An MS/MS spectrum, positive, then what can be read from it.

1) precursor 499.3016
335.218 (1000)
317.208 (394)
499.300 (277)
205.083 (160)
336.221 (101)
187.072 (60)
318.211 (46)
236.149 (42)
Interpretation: Best ion formula, uncertain: C28H44NaO6+. Another ion of the same compound would help confirm this. Elutes at 413 s.

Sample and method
Organism or sample type: Alternaria
Mass spectrometer: Q Exactive
Study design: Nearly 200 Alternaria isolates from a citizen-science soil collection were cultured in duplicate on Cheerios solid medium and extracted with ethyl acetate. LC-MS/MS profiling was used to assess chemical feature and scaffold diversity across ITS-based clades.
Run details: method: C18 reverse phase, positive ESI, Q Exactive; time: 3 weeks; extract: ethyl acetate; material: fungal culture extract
Data set: Chemical and Genetic Fungal Diversity
Accession: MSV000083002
